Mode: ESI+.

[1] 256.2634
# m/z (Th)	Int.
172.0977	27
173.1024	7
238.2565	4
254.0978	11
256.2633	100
Best ion formula, uncertain: C16H34NO+. tR 545 s.

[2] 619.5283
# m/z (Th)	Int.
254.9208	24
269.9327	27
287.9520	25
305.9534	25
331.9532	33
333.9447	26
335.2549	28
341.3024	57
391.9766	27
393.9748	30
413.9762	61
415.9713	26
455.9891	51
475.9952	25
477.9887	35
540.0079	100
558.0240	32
Composition C39H71O5+; not identified further. Much of the strong signal is not assigned to this ion. tR 533 s.

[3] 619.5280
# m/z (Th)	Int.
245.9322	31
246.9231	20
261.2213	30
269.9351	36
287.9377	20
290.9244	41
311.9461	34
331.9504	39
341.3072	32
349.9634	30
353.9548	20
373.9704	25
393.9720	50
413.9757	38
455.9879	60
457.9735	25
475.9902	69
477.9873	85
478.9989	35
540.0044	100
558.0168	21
Composition C39H71O5+; not identified further. This scan alone may not settle the call. Much of the strong signal is not assigned to this ion. tR 483 s.

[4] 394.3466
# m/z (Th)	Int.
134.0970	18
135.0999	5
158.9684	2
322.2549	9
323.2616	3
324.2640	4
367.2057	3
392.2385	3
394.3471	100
[M+H]+ of C28H43N; best candidate, uncertain: DODPA, CC(C)(C)CC(C)(C)c1ccc(Nc2ccc(C(C)(C)CC(C)(C)C)cc2)cc1. Class: Benzene and substituted derivatives. tR 659 s.
Structure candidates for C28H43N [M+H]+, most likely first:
DODPA, CC(C)(C)CC(C)(C)c1ccc(Nc2ccc(C(C)(C)CC(C)(C)C)cc2)cc1 (69%)
CCCCCC(C)(C)c1ccc(Nc2ccc(C(C)(C)CCCCC)cc2)cc1 (12%)
CCC(C)(C)C(C)(C)c1ccc(Nc2ccc(C(C)(C)C(C)(C)CC)cc2)cc1 (4%)
other (15%)

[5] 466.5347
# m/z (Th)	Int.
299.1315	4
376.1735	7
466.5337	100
Best ion formula, uncertain: C32H68N+. This scan alone may not settle the call. tR 744 s.

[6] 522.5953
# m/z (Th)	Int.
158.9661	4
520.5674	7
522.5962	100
Composition C36H76N+; not identified further. This scan alone may not settle the call. tR 711 s.

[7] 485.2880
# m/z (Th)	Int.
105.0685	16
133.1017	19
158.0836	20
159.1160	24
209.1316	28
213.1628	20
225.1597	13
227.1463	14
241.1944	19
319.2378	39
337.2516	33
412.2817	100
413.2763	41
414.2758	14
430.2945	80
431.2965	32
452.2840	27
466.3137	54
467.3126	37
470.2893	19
Best ion formula, uncertain: C22H46O9P+. The call may need more than this one scan. tR 182 s.

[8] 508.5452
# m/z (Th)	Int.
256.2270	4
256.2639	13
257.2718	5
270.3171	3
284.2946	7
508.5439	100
Likely N-octadecylhexadecanamide, CCCCCCCCCCCCCCCCCCNC(=O)CCCCCCCCCCCCCCC or a close isomer (C34H69NO, [M+H]+). Class: Fatty Acyls. tR 686 s.
Structure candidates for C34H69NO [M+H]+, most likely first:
N-octadecylhexadecanamide, CCCCCCCCCCCCCCCCCCNC(=O)CCCCCCCCCCCCCCC (70%)
N-hexadecyloctadecanamide, CCCCCCCCCCCCCCCCCC(=O)NCCCCCCCCCCCCCCCC (6%)
other (24%)

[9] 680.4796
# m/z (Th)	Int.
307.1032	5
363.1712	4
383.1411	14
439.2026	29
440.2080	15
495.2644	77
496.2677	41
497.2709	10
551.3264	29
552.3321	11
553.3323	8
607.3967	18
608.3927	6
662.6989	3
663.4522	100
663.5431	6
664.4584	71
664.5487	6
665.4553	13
Precursor loses NH3 to 663.4522. [M+NH4]+ of C42H63O4P, probably Tris(2,4-di-tert-butylphenyl)phosphate, CC(C)(C)c1ccc(OP(=O)(Oc2ccc(C(C)(C)C)cc2C(C)(C)C)Oc2ccc(C(C)(C)C)cc2C(C)(C)C)c(C(C)(C)C)c1. Class: Organic phosphoric acids and derivatives. tR 672 s.
Structure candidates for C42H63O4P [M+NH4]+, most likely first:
Tris(2,4-di-tert-butylphenyl)phosphate, CC(C)(C)c1ccc(OP(=O)(Oc2ccc(C(C)(C)C)cc2C(C)(C)C)Oc2ccc(C(C)(C)C)cc2C(C)(C)C)c(C(C)(C)C)c1 (83%)
other (17%)

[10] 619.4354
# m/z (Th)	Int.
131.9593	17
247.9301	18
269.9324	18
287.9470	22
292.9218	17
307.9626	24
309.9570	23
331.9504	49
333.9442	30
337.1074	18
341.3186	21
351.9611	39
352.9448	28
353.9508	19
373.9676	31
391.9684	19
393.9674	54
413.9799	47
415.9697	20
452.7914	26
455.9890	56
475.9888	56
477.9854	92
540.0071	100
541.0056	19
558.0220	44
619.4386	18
Best ion formula, uncertain: C31H64NaO10+. Another ion of the same compound would help confirm this. Much of the strong signal is not assigned to this ion. tR 418 s.

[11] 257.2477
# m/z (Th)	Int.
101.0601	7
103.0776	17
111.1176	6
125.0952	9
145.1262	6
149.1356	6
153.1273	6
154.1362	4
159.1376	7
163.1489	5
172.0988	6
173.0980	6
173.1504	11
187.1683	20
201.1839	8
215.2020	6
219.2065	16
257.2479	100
Precursor loses C4H8 to 201.1839. Composition C16H33O2+; not identified further. tR 521 s.

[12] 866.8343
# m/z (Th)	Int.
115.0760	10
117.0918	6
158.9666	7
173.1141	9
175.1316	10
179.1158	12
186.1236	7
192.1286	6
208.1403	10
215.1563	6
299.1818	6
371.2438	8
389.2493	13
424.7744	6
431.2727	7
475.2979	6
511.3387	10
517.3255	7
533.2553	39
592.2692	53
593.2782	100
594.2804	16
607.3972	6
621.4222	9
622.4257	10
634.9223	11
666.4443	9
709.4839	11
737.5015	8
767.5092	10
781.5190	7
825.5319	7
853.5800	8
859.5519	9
Fragments with one fitting formula: 117.0918 C6H13O2+, 115.0760 C6H11O2+. Formula: undetermined. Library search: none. tR 701 s.

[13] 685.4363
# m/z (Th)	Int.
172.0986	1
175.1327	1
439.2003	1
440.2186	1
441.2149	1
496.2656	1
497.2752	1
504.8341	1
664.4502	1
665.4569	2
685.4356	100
Best ion formula, uncertain: C42H63NaO4P+. Another ion of the same compound would help confirm this. tR 672 s.

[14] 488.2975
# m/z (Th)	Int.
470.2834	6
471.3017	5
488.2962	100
Composition C26H43NNaO6+; not identified further. This scan alone may not settle the call. tR 183 s.

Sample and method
Mass spectrometer: maXis
This injection: run type: blank
Dataset: Cyanobacteria Plate 32 33 34
